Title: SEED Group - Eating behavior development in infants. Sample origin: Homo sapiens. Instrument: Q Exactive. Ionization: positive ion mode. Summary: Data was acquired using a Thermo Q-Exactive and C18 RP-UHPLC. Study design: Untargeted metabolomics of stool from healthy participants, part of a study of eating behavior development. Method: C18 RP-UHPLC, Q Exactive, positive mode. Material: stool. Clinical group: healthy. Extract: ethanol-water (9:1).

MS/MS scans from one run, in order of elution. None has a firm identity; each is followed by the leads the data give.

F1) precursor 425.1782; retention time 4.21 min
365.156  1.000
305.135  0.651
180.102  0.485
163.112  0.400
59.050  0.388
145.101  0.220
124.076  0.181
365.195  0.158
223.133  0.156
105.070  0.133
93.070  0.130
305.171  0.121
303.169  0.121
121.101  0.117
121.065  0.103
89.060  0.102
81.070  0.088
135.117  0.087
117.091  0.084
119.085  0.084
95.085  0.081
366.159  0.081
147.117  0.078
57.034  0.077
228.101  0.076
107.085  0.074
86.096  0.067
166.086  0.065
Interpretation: Precursor loses C2H4O2 to 365.156. Low-mass fragments fit 163.112 C11H15O+, 147.117 C11H15+, 145.101 C11H13+, 135.117 C10H15+, 124.076 C7H10NO+, 121.101 C9H13+, 121.065 C8H9O+, 119.085 C9H11+, 117.091 C6H13O2+, 107.085 C8H11+, 105.070 C8H9+, 95.085 C7H11+, 93.070 C7H9+, 89.060 C4H9O2+, 86.096 C5H12N+, 81.070 C6H9+, 59.050 C3H7O+, 57.034 C3H5O+.

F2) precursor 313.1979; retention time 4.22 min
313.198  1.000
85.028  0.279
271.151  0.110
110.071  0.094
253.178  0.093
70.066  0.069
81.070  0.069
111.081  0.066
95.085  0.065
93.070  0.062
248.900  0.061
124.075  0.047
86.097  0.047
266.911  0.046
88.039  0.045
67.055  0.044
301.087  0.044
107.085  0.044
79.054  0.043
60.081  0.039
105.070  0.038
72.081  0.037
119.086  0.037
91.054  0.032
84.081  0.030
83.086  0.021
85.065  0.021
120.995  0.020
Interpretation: Precursor loses C3H6 to 271.151, C2H4O2 to 253.178. Low-mass fragments fit 124.075 C7H10NO+, 119.086 C9H11+, 111.081 C7H11O+, 110.071 C5H8N3+, 107.085 C8H11+, 105.070 C8H9+, 95.085 C7H11+, 93.070 C7H9+, 91.054 C7H7+, 88.039 C3H6NO2+, 86.097 C5H12N+, 85.065 C5H9O+, 85.028 C4H5O2+, 84.081 C5H10N+, 83.086 C6H11+, 81.070 C6H9+, 79.054 C6H7+, 72.081 C4H10N+, 70.066 C4H8N+, 67.055 C5H7+, 60.081 C3H10N+. Possible markers: 110.071 (histidine immonium), 86.097 (leucine or isoleucine immonium), 85.028 (the acylcarnitine marker). Ranked ion formulas (unconfirmed): C13H25N6O3+ 0.16.

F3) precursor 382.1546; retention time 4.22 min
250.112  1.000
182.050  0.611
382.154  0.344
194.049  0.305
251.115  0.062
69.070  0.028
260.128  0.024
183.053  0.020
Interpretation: [M+H]+ of C16H23N5O4S, probably CSc1nc(NCC=C(C)C)c2ncn(C3OC(CO)C(O)C3O)c2n1. Class: Purine nucleosides. Estimated probability 0.75.
Candidates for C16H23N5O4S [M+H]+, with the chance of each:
CSc1nc(NCC=C(C)C)c2ncn(C3OC(CO)C(O)C3O)c2n1: 75%
other: 25%
Assigned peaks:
m/z 382.154 C16H24N5O4S+ (precursor)
m/z 250.112 C11H16N5S+
m/z 194.049 C7H8N5S+
m/z 182.050 C6H8N5S+

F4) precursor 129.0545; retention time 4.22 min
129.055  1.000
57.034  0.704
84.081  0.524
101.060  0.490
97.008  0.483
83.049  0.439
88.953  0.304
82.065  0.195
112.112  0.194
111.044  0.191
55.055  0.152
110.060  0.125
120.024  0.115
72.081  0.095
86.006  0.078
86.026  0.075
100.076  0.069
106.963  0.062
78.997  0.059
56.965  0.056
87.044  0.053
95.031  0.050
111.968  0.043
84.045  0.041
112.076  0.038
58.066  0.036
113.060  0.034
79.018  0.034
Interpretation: Precursor loses H2O to 111.044, CO to 101.060, CH2O2 to 83.049, C2H2O3 to 55.055. Low-mass fragments fit 111.044 C6H7O2+, 101.060 C5H9O2+, 87.044 C4H7O2+, 84.045 C4H6NO+, 83.049 C5H7O+, 57.034 C3H5O+, 55.055 C4H7+.

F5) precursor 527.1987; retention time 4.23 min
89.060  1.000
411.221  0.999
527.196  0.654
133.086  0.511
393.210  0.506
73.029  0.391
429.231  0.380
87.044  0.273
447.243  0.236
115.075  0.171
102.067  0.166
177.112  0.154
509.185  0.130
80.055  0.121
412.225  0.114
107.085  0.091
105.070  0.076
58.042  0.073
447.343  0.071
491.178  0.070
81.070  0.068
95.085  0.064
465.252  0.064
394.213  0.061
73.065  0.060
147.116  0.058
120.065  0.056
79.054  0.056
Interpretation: Precursor loses SO3 to 447.243. Low-mass fragments fit 147.116 C11H15+, 120.065 C4H10NO3+, 115.075 C6H11O2+, 107.085 C8H11+, 105.070 C8H9+, 95.085 C7H11+, 89.060 C4H9O2+, 87.044 C4H7O2+, 81.070 C6H9+, 79.054 C6H7+, 73.065 C4H9O+, 73.029 C3H5O2+. Possible markers: 89.060 (polyethylene glycol unit).

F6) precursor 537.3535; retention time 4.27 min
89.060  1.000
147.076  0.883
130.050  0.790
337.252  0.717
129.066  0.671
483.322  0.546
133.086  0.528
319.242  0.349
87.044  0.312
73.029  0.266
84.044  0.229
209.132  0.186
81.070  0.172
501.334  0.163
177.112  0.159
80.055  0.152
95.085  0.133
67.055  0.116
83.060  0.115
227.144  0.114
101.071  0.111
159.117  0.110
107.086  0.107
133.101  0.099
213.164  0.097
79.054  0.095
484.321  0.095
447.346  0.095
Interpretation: Likely Gln-CA, CC(CCC(=O)NC(CCC(N)=O)C(=O)O)C1CCC2C3C(O)CC4CC(O)CCC4(C)C3CC(O)C12C or a close isomer (C29H48N2O7, [M+H]+). Class: Steroids and steroid derivatives. Estimated probability 0.85.
Assigned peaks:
m/z 501.334 C29H45N2O5+ (2 H2O lost)
m/z 483.322 C29H43N2O4+ (3 H2O lost)
m/z 447.346 C28H47O4+ (CH2N2O3 lost)
m/z 227.144 C16H19O+
m/z 213.164 C16H21+
m/z 209.132 C16H17+
m/z 159.117 C12H15+
m/z 147.076 C5H11N2O3+
m/z 130.050 C5H8NO3+
m/z 129.066 C5H9N2O2+
m/z 107.086 C8H11+
m/z 101.071 C4H9N2O+
m/z 95.085 C7H11+
m/z 87.044 C4H7O2+
m/z 84.044 C4H6NO+
m/z 83.060 C4H7N2+
m/z 81.070 C6H9+
m/z 79.054 C6H7+
m/z 73.029 C3H5O2+
m/z 67.055 C5H7+

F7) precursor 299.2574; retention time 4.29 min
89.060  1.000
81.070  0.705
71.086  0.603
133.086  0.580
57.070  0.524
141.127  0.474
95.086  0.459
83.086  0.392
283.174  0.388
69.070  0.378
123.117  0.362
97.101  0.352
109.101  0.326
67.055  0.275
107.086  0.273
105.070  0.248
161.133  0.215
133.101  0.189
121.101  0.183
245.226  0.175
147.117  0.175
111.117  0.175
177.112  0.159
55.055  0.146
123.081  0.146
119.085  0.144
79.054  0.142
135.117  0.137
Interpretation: Likely formula C18H34O3 ([M+H]+, ion C18H35O3+). Estimated probability 0.79.
Candidates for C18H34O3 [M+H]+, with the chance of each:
FA 18:1+1O, CCCCCCCCC1OC1CCCCCCCC(=O)O: 6%
10-Oxooctadecanoic acid, CCCCCCCCC(=O)CCCCCCCCC(=O)O: 4%
other: 90%
Assigned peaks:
m/z 245.226 C18H29+ (3 H2O lost)
m/z 161.133 C12H17+
m/z 147.117 C11H15+
m/z 141.127 C9H17O+
m/z 135.117 C10H15+
m/z 123.117 C9H15+
m/z 123.081 C8H11O+
m/z 121.101 C9H13+
m/z 119.085 C9H11+
m/z 111.117 C8H15+
m/z 109.101 C8H13+
m/z 107.086 C8H11+
m/z 105.070 C8H9+
m/z 97.101 C7H13+
m/z 95.086 C7H11+
m/z 83.086 C6H11+
m/z 81.070 C6H9+
m/z 79.054 C6H7+
m/z 71.086 C5H11+
m/z 69.070 C5H9+
m/z 67.055 C5H7+
m/z 57.070 C4H9+
m/z 55.055 C4H7+

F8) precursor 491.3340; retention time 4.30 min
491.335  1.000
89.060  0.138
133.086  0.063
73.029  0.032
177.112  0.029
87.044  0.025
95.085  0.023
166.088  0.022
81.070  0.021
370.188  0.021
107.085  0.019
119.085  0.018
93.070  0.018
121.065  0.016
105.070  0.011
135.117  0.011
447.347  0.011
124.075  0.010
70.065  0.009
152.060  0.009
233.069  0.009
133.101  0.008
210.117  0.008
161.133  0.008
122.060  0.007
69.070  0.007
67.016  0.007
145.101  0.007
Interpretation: Likely formula C27H48O6 ([M+Na]+, ion C27H48NaO6+). Estimated probability 0.86.
Assigned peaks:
m/z 491.335 C27H48NaO6+ (precursor)
m/z 161.133 C12H17+
m/z 145.101 C11H13+
m/z 135.117 C10H15+
m/z 121.065 C8H9O+
m/z 119.085 C9H11+
m/z 107.085 C8H11+
m/z 105.070 C8H9+
m/z 95.085 C7H11+
m/z 93.070 C7H9+
m/z 87.044 C4H7O2+
m/z 81.070 C6H9+
m/z 73.029 C3H5O2+
m/z 69.070 C5H9+
m/z 67.016 C2H4NaO+

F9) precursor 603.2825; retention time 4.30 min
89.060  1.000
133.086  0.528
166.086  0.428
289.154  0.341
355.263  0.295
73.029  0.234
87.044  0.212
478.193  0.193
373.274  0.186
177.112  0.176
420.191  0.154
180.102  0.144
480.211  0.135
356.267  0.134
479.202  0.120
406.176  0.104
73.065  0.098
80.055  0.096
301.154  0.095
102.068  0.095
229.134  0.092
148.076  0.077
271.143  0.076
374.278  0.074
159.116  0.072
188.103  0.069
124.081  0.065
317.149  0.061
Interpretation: Likely formula C33H38N4O7 ([M+H]+, ion C33H39N4O7+). A better scan would help confirm this. Estimated probability 0.80.
Assigned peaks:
m/z 480.211 C26H30N3O6+
m/z 420.191 C24H26N3O4+
m/z 406.176 C23H24N3O4+
m/z 317.149 C17H21N2O4+
m/z 301.154 C17H21N2O3+
m/z 289.154 C16H21N2O3+
m/z 271.143 C16H19N2O2+
m/z 229.134 C14H17N2O+
m/z 188.103 C7H14N3O3+
m/z 180.102 C10H14NO2+
m/z 166.086 C9H12NO2+
m/z 159.116 C12H15+
m/z 148.076 C9H10NO+
m/z 87.044 C4H7O2+
m/z 73.065 C4H9O+
m/z 73.029 C3H5O2+

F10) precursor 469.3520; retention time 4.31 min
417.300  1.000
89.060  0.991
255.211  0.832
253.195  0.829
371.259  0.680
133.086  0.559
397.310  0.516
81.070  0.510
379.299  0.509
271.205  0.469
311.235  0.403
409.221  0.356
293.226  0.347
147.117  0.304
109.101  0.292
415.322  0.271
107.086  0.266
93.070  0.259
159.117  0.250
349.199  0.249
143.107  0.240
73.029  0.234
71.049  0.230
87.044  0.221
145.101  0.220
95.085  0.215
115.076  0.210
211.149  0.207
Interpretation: Likely formula C27H48O6 ([M+H]+, ion C27H49O6+). A better scan would help confirm this. Estimated probability 0.90.
Assigned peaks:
m/z 417.300 C26H41O4+ (CH8O2 lost)
m/z 415.322 C27H43O3+ (3 H2O lost)
m/z 397.310 C27H41O2+ (H8O4 lost)
m/z 379.299 C27H39O+ (H10O5 lost)
m/z 371.259 C24H35O3+ (C3H14O3 lost)
m/z 255.211 C19H27+
m/z 253.195 C19H25+
m/z 211.149 C16H19+
m/z 159.117 C12H15+
m/z 147.117 C11H15+
m/z 145.101 C11H13+
m/z 143.107 C8H15O2+
m/z 115.076 C6H11O2+
m/z 109.101 C8H13+
m/z 107.086 C8H11+
m/z 95.085 C7H11+
m/z 93.070 C7H9+
m/z 87.044 C4H7O2+
m/z 81.070 C6H9+
m/z 73.029 C3H5O2+
m/z 71.049 C4H7O+

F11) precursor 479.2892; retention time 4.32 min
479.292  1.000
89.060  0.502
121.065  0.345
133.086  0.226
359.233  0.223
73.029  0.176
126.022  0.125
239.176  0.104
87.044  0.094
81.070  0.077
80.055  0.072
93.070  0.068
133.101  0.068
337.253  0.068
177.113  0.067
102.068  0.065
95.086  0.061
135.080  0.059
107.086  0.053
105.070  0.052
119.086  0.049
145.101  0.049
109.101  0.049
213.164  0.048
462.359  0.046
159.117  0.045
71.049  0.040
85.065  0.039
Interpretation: Low-mass fragments fit 159.117 C12H15+, 145.101 C11H13+, 135.080 C9H11O+, 121.065 C8H9O+, 119.086 C9H11+, 109.101 C8H13+, 107.086 C8H11+, 105.070 C8H9+, 95.086 C7H11+, 93.070 C7H9+, 89.060 C4H9O2+, 87.044 C4H7O2+, 85.065 C5H9O+, 81.070 C6H9+, 73.029 C3H5O2+, 71.049 C4H7O+. Possible markers: 89.060 (polyethylene glycol unit).

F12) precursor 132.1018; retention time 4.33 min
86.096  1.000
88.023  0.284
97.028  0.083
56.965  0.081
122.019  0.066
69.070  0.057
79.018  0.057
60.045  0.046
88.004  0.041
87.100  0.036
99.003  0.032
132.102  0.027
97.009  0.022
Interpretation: Tentatively Leucine, CC(C)CC(N)C(=O)O or a related isomer (C6H13NO2, [M+H]+). Estimated probability 0.50.
Candidates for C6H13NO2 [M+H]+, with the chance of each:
Leucine, CC(C)CC(N)C(=O)O: 50%
Isoleucine, CCC(C)C(N)C(=O)O: 8%
Norleucine, CCCCC(N)C(=O)O: 3%
other: 39%
Assigned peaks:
m/z 132.102 C6H14NO2+ (precursor)
m/z 86.096 C5H12N+ (CH2O2 lost)
m/z 69.070 C5H9+ (CH5NO2 lost)
m/z 60.045 C2H6NO+ (C4H8O lost)

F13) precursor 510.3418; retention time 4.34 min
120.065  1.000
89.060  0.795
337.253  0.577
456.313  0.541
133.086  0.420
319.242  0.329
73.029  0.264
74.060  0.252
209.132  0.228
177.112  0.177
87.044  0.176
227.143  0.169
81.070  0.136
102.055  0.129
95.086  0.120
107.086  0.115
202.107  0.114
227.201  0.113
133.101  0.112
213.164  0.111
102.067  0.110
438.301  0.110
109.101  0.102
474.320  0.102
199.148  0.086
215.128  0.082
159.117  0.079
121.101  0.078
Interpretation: Likely Thr-CA, CC(O)C(NC(=O)CCC(C)C1CCC2C3C(O)CC4CC(O)CCC4(C)C3CC(O)C12C)C(=O)O or a close isomer (C28H47NO7, [M+H]+). Class: Steroids and steroid derivatives. Estimated probability 0.88.
Assigned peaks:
m/z 474.320 C28H44NO5+ (2 H2O lost)
m/z 456.313 C28H42NO4+ (3 H2O lost)
m/z 438.301 C28H40NO3+ (H8O4 lost)
m/z 227.201 C14H27O2+
m/z 227.143 C16H19O+
m/z 215.128 C11H19O4+
m/z 213.164 C16H21+
m/z 209.132 C16H17+
m/z 202.107 C9H16NO4+
m/z 199.148 C15H19+
m/z 159.117 C12H15+
m/z 121.101 C9H13+
m/z 120.065 C4H10NO3+
m/z 109.101 C8H13+
m/z 107.086 C8H11+
m/z 102.055 C4H8NO2+
m/z 95.086 C7H11+
m/z 87.044 C4H7O2+
m/z 81.070 C6H9+
m/z 74.060 C3H8NO+
m/z 73.029 C3H5O2+

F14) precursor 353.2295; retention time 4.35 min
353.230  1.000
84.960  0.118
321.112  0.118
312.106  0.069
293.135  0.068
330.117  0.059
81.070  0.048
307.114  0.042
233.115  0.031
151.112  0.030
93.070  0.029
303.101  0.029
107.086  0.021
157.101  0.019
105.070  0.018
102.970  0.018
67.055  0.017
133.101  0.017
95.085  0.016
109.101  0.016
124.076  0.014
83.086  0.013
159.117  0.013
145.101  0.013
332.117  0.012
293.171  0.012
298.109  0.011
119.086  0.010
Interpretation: Composition C18H34NaO5+; not identified further. A better scan would help confirm this.

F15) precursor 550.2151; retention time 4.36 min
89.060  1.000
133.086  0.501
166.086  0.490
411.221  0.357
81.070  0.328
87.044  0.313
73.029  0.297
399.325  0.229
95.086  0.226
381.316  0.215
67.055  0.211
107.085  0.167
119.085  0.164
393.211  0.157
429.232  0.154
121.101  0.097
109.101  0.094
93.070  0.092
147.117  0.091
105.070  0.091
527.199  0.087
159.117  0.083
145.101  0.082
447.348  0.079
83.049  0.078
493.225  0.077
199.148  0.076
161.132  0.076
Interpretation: Low-mass fragments fit 161.132 C12H17+, 159.117 C12H15+, 147.117 C11H15+, 145.101 C11H13+, 121.101 C9H13+, 119.085 C9H11+, 109.101 C8H13+, 107.085 C8H11+, 105.070 C8H9+, 95.086 C7H11+, 93.070 C7H9+, 89.060 C4H9O2+, 87.044 C4H7O2+, 83.049 C5H7O+, 81.070 C6H9+, 73.029 C3H5O2+, 67.055 C5H7+. Possible markers: 89.060 (polyethylene glycol unit). Ranked ion formulas (unconfirmed): C20H40NO14S+ 0.11.

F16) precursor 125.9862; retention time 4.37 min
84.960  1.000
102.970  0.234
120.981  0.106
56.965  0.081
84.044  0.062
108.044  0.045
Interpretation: Likely calcium adduct ion: CaC3H4NO2+. Estimated probability 0.65.

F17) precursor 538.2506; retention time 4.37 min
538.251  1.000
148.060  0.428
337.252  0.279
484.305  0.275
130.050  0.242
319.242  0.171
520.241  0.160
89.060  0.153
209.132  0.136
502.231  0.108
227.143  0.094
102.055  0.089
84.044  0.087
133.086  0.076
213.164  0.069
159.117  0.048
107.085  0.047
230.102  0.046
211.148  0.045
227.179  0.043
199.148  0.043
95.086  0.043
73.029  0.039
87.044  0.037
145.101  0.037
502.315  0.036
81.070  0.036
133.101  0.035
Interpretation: Precursor loses H2O to 520.241, 2 H2O to 502.231. Low-mass fragments fit 159.117 C12H15+, 145.101 C11H13+, 130.050 C5H8NO3+, 107.085 C8H11+, 102.055 C4H8NO2+, 95.086 C7H11+, 89.060 C4H9O2+, 87.044 C4H7O2+, 84.044 C4H6NO+, 81.070 C6H9+, 73.029 C3H5O2+. Possible markers: 89.060 (polyethylene glycol unit), 84.044 (glutamate or glutamine fragment).

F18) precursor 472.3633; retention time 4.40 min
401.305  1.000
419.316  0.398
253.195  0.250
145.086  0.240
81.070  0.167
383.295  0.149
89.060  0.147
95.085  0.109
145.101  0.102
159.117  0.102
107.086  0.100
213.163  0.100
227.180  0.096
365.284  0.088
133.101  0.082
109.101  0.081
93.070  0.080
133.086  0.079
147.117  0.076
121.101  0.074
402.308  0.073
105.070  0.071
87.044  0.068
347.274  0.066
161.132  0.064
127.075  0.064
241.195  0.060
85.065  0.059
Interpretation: Likely formula C26H46O6 ([M+NH4]+, ion C26H50NO6+). Class: Steroids and steroid derivatives. Estimated probability 0.88.
Candidates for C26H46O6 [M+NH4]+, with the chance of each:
27-Norcholestanehexol, CC(CCC(O)C(O)CO)C1CCC2C3C(O)CC4CC(O)CCC4(C)C3CC(O)C12C: 44%
other: 56%
Assigned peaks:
m/z 419.316 C26H43O4+ (2 H2O + NH3 lost)
m/z 401.305 C26H41O3+ (H9NO3 lost)
m/z 383.295 C26H39O2+ (H11NO4 lost)
m/z 253.195 C19H25+
m/z 241.195 C18H25+
m/z 227.180 C17H23+
m/z 213.163 C16H21+
m/z 161.132 C12H17+
m/z 159.117 C12H15+
m/z 147.117 C11H15+
m/z 145.101 C11H13+
m/z 145.086 C7H13O3+
m/z 127.075 C7H11O2+
m/z 121.101 C9H13+
m/z 109.101 C8H13+
m/z 107.086 C8H11+
m/z 105.070 C8H9+
m/z 95.085 C7H11+
m/z 93.070 C7H9+
m/z 87.044 C4H7O2+
m/z 85.065 C5H9O+
m/z 81.070 C6H9+

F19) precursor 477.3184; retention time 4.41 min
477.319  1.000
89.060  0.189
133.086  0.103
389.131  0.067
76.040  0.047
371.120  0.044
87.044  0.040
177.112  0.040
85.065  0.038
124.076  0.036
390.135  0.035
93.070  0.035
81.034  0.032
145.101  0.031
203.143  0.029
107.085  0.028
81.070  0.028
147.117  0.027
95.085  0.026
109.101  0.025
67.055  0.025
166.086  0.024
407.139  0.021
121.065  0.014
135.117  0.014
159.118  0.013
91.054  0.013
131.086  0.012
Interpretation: Tentatively 27-Norcholestanehexol, CC(CCC(O)C(O)CO)C1CCC2C3C(O)CC4CC(O)CCC4(C)C3CC(O)C12C or a related isomer (C26H46O6, [M+Na]+). Another ion of the same compound would help confirm this. Estimated probability 0.51.
Assigned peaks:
m/z 477.319 C26H46NaO6+ (precursor)
m/z 203.143 C14H19O+
m/z 159.118 C12H15+
m/z 147.117 C11H15+
m/z 145.101 C11H13+
m/z 135.117 C10H15+
m/z 131.086 C10H11+
m/z 121.065 C8H9O+
m/z 109.101 C8H13+
m/z 107.085 C8H11+
m/z 95.085 C7H11+
m/z 93.070 C7H9+
m/z 91.054 C7H7+
m/z 87.044 C4H7O2+
m/z 85.065 C5H9O+
m/z 81.070 C6H9+
m/z 81.034 C5H5O+
m/z 67.055 C5H7+
